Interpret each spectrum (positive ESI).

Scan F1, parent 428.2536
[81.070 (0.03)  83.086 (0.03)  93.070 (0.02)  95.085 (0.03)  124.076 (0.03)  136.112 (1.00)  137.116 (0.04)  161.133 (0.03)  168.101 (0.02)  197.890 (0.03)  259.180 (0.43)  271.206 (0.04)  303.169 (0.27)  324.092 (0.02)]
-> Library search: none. Formula candidates: C24H34N3O4+ (78% of fragment height); C20H40NNaO5P+ (78% of fragment height). Low-mass fragments fit 136.112 C9H14N+. RT 4.6 min.

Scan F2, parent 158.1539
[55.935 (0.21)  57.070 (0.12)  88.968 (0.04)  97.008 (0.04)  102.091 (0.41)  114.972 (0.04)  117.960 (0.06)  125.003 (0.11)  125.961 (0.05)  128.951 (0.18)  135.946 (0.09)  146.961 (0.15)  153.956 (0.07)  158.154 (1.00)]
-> C9H20NO+; most likely C9H19NO as [M+H]+. No structure assigned. RT 4.6 min.

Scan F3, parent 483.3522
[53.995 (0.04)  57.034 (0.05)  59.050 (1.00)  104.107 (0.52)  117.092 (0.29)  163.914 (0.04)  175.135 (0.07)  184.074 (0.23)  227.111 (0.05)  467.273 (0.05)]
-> Likely PPG (8), CC(O)COC(C)COC(C)COC(C)COC(C)COC(C)COC(C)COC(C)CO (C24H50O9, [M+H]+). A better scan would help confirm this. Estimated probability 0.78. RT 4.6 min.
Peak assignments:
117.092: C6H13O2+
59.050: C3H7O+
57.034: C3H5O+
Candidates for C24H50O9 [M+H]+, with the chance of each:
PPG (8), CC(O)COC(C)COC(C)COC(C)COC(C)COC(C)COC(C)COC(C)CO 78%
none of these 22%

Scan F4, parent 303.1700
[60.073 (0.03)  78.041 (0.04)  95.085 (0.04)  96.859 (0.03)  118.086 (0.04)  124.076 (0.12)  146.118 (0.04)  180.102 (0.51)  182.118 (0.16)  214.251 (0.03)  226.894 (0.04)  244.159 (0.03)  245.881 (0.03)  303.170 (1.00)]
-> C17H23N2O3+; most likely C17H22N2O3 as [M+H]+. No structure assigned. Estimated probability 0.80. RT 4.6 min.
Peak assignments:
303.170: precursor
182.118: C10H16NO2+ (C7H7NO lost)
180.102: C10H14NO2+ (C7H9NO lost)
146.118: C7H16NO2+ (C10H7NO lost)
124.076: C7H10NO+ (C10H13NO2 lost)
118.086: C5H12NO2+ (C12H11NO lost)
95.085: C7H11+

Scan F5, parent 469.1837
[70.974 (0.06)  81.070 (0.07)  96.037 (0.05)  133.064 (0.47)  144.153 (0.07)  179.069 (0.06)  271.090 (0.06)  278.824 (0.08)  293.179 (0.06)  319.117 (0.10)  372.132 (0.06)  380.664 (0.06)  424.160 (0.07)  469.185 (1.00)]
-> Best ion formula, uncertain: C24H30NaO8+. Estimated probability 0.74. RT 4.7 min.
Peak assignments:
469.185: precursor
319.117: C17H19O6+ (C7H11NaO2 lost)
179.069: C8H12NaO3+
133.064: C9H9O+
81.070: C6H9+
70.974: NaO3+

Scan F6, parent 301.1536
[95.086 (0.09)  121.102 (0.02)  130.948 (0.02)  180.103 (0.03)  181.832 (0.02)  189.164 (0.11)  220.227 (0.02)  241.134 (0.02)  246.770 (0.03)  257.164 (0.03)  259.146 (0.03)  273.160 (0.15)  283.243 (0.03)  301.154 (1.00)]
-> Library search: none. Formula candidates: C17H21N2O3+ (60% of fragment height). Neutral losses: CO to 273.160, CO2 to 257.164, C2H4O2 to 241.134. Low-mass fragments fit 121.102 C9H13+, 95.086 C7H11+. RT 4.7 min.

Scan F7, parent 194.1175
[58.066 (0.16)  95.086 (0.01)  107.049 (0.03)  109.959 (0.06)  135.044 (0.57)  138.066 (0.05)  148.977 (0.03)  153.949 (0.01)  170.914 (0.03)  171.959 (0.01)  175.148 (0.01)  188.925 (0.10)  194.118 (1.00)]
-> [M]+ of C11H16NO2; a weak lead is (4-carboxyphenyl)methyl-trimethylazanium, C[N+](C)(C)Cc1ccc(C(=O)O)cc1 or something close to it. Estimated probability 0.51. RT 4.7 min.
Peak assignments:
194.118: precursor
135.044: C8H7O2+ (C3H9N lost)
107.049: C7H7O+ (C4H9NO lost)
58.066: C3H8N+ (C8H8O2 lost)
Candidates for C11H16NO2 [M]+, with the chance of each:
(4-carboxyphenyl)methyl-trimethylazanium, C[N+](C)(C)Cc1ccc(C(=O)O)cc1 38%
(3-carboxyphenyl)methyl-trimethylazanium, C[N+](C)(C)Cc1cccc(C(=O)O)c1 3%
none of these 59%

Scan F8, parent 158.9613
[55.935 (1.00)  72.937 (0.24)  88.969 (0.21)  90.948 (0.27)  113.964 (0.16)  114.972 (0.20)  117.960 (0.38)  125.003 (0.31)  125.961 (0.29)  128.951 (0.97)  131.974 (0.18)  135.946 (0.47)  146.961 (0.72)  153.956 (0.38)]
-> Reads as inorganic or metal-containing ion. Estimated probability 0.80. RT 4.7 min.

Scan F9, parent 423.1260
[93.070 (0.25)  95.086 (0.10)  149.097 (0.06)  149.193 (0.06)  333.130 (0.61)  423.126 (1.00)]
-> Best ion formula, uncertain: C18H24NaO10+. Estimated probability 0.77. RT 4.7 min.
Peak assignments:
423.126: precursor
333.130: C16H22NaO6+ (C2H2O4 lost)
149.097: C10H13O+
95.086: C7H11+
93.070: C7H9+

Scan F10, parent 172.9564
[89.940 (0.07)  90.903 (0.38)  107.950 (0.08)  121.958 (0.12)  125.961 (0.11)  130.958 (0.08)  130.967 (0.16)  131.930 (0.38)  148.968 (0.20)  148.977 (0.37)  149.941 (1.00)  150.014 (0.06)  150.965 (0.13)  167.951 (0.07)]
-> Reads as inorganic or metal-containing ion. Estimated probability 0.80. RT 4.7 min.

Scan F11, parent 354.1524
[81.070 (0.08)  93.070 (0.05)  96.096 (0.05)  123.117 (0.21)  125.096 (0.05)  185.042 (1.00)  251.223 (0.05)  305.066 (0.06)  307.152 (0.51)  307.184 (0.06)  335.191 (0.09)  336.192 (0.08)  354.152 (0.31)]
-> Best ion formula, uncertain: C15H25NNaO7+. Estimated probability 0.51. RT 4.8 min.
Peak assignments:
354.152: precursor
185.042: C6H10NaO5+ (C9H15NO2 lost)
125.096: C8H13O+
123.117: C9H15+
93.070: C7H9+
81.070: C6H9+

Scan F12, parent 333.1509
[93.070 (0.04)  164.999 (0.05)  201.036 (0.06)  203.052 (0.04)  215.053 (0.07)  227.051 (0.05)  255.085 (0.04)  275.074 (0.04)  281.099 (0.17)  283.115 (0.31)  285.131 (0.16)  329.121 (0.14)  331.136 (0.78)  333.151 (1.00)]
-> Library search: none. Formula candidates: C19H25O3S+ (62% of fragment height). Low-mass fragments fit 93.070 C7H9+. RT 4.8 min.

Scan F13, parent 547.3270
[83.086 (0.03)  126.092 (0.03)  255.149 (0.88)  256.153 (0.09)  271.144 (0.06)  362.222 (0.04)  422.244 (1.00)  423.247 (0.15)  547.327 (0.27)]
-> C32H43N4O4+; most likely C32H42N4O4 as [M+H]+. No structure assigned. Estimated probability 0.80. RT 4.8 min.
Peak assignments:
547.327: precursor
422.244: C25H32N3O3+ (C7H11NO lost)
271.144: C16H19N2O2+
255.149: C16H19N2O+

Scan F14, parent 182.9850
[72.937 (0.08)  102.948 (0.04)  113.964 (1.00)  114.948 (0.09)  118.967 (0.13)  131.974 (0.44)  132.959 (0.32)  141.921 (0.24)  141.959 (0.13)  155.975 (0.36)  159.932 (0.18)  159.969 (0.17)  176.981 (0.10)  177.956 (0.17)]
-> Reads as inorganic or metal-containing ion. Estimated probability 0.80. RT 4.8 min.

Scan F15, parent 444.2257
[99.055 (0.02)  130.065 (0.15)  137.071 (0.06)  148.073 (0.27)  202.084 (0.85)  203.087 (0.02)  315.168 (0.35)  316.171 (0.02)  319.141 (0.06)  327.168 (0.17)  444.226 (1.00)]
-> Best ion formula, uncertain: C25H31N3NaO3+. Estimated probability 0.89. RT 4.9 min.
Peak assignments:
444.226: precursor
327.168: C17H24N2NaO3+ (C8H7N lost)
315.168: C16H24N2NaO3+ (C9H7N lost)
202.084: C10H13NNaO2+
148.073: C7H11NNaO+
137.071: C7H9N2O+
130.065: C9H8N+

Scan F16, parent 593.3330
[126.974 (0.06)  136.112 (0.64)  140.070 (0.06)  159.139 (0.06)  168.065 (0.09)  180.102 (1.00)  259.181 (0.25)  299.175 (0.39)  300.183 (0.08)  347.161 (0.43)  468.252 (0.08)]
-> Tentatively Urobilinogen, CCC1=C(C)C(Cc2[nH]c(Cc3[nH]c(CC4NC(=O)C(C)=C4CC)c(C)c3CCC(=O)O)c(CCC(=O)O)c2C)NC1=O (C33H44N4O6, [M+H]+). Estimated probability 0.60. RT 4.9 min.
Peak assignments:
468.252: C31H34NO3+ (C2H11N3O3 lost)
347.161: C18H23N2O5+
299.175: C18H23N2O2+
259.181: C16H23N2O+
180.102: C10H14NO2+
168.065: C8H10NO3+
159.139: C9H19O2+
136.112: C9H14N+
Candidates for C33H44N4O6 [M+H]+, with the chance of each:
Urobilinogen, CCC1=C(C)C(Cc2[nH]c(Cc3[nH]c(CC4NC(=O)C(C)=C4CC)c(C)c3CCC(=O)O)c(CCC(=O)O)c2C)NC1=O 60%
CCC1=C(C)C(Cc2[nH]c(Cc3[nH]c(CC4NC(=O)C(CC)=C4C)c(C)c3CCC(=O)O)c(CCC(=O)O)c2C)NC1=O 8%
none of these 32%

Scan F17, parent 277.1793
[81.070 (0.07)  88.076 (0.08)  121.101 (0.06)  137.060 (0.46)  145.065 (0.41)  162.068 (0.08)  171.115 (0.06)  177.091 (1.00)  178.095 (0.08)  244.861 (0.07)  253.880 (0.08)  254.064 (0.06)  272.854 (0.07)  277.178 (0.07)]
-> Likely 6-Gingerol, CCCCCC(O)CC(=O)CCc1ccc(O)c(OC)c1 (C17H26O4, [M+H-H2O]+). Likely class: Phenols. Estimated probability 0.73. RT 5.0 min.
Peak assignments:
277.178: precursor
177.091: C11H13O2+ (C6H12O lost)
145.065: C10H9O+ (C7H16O2 lost)
137.060: C8H9O2+ (C9H16O lost)
121.101: C9H13+ (C8H12O3 lost)
81.070: C6H9+ (C11H16O3 lost)
Candidates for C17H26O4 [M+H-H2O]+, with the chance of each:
6-Gingerol, CCCCCC(O)CC(=O)CCc1ccc(O)c(OC)c1 73%
none of these 27%

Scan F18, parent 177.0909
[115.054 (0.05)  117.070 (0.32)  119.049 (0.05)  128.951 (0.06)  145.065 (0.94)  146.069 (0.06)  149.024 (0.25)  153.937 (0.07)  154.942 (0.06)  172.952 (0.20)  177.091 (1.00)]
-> Best ion formula, uncertain: C11H13O2+. Another ion of the same compound would help confirm this. Estimated probability 0.87. RT 5.0 min.
Peak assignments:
177.091: precursor
145.065: C10H9O+ (CH4O lost)
119.049: C8H7O+ (C3H6O lost)
117.070: C9H9+ (C2H4O2 lost)
115.054: C9H7+ (C2H6O2 lost)

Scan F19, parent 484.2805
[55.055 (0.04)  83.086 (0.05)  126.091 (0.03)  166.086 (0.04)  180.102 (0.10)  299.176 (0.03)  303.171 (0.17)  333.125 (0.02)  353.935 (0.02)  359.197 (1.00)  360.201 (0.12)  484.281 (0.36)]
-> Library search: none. Formula candidates: C27H38N3O5+ (82% of fragment height). RT 5.1 min.

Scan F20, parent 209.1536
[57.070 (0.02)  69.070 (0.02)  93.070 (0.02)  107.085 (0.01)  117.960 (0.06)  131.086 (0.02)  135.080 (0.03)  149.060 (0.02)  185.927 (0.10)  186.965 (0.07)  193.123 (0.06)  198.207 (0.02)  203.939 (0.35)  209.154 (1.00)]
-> Reads as inorganic or metal-containing ion. Estimated probability 0.80. RT 5.1 min.

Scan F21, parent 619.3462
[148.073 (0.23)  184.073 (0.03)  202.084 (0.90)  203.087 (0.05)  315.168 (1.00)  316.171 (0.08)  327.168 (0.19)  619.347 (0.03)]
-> Likely Stercobilinogen, CCC1C(=O)NC(Cc2[nH]c(Cc3[nH]c(CC4NC(=O)C(C)C4CC)c(C)c3CCC(=O)O)c(CCC(=O)O)c2C)C1C (C33H48N4O6, [M+Na]+). Estimated probability 0.77. RT 5.2 min.
Peak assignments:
619.347: precursor
202.084: C10H13NNaO2+
148.073: C7H11NNaO+
Candidates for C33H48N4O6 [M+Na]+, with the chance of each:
Stercobilinogen, CCC1C(=O)NC(Cc2[nH]c(Cc3[nH]c(CC4NC(=O)C(C)C4CC)c(C)c3CCC(=O)O)c(CCC(=O)O)c2C)C1C 77%
none of these 23%

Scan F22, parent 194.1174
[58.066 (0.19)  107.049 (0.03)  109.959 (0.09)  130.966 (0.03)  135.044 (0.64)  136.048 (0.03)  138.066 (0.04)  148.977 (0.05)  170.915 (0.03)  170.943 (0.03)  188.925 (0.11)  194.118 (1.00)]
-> Best ion formula, uncertain: C11H16NO2+. May be an in-source fragment. Estimated probability 0.60. RT 5.2 min.
Peak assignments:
194.118: precursor
135.044: C8H7O2+ (C3H9N lost)
107.049: C7H7O+ (C4H9NO lost)
58.066: C3H8N+ (C8H8O2 lost)

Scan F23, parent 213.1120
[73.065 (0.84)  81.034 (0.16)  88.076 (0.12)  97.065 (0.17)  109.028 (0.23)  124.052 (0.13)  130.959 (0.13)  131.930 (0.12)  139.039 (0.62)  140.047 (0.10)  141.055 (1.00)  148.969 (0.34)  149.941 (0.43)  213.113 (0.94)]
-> C11H17O4+; most likely C11H16O4 as [M+H]+. No structure assigned. Estimated probability 0.82. RT 5.2 min.
Peak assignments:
213.113: precursor
141.055: C7H9O3+ (C4H8O lost)
140.047: C7H8O3+•
139.039: C7H7O3+ (C4H10O lost)
124.052: C7H8O2+•
109.028: C6H5O2+ (C5H12O2 lost)
97.065: C6H9O+ (C5H8O3 lost)
81.034: C5H5O+ (C6H12O3 lost)
73.065: C4H9O+ (C7H8O3 lost)

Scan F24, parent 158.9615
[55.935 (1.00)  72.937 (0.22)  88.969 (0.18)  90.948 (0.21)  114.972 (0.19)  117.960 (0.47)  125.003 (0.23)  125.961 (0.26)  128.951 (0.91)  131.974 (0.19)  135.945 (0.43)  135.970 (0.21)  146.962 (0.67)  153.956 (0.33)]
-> Reads as inorganic or metal-containing ion. Estimated probability 0.80. RT 5.2 min.

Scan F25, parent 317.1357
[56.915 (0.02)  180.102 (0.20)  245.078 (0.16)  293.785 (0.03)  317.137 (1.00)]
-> The ion is C16H22NaO5+. A better scan would help confirm this. RT 5.2 min.

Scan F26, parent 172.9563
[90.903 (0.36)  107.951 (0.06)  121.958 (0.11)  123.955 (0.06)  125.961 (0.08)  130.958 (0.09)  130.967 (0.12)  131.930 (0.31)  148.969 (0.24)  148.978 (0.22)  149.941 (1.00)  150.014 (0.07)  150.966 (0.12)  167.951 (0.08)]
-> Reads as inorganic or metal-containing ion. Estimated probability 0.80. RT 5.3 min.

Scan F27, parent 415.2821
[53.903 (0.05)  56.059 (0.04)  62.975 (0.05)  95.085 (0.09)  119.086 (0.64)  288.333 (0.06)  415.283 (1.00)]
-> Best ion formula, uncertain: C24H40NaO4+. Estimated probability 0.75. RT 5.3 min.
Peak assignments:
415.283: precursor
119.086: C9H11+
95.085: C7H11+

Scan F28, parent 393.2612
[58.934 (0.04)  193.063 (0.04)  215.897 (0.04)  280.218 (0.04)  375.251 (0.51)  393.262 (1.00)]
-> Best ion formula, uncertain: C21H38NaO5+. Estimated probability 0.88. RT 5.3 min.
Peak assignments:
393.262: precursor
375.251: C21H36NaO4+ (H2O lost)

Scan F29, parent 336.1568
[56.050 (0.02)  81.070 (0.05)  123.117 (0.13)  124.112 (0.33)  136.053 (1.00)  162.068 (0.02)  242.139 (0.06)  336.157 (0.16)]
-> Best ion formula, uncertain: C15H27ClNO5+. Estimated probability 0.50. RT 5.4 min.
Peak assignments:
336.157: precursor
242.139: C12H20NO4+ (C3H7ClO lost)
136.053: C5H11ClNO+
124.112: C8H14N+
123.117: C9H15+
81.070: C6H9+
Candidates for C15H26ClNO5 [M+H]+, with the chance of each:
CC1(C)CC(OC(=O)CCC(=O)O)CC(C)(C)N1OCCCl (in silico) 15%
none of these 85%

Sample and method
Species: Homo sapiens
MS platform: Q Exactive
Material: feces
Method: C18 RP-UHPLC Q Exactive positive
Study: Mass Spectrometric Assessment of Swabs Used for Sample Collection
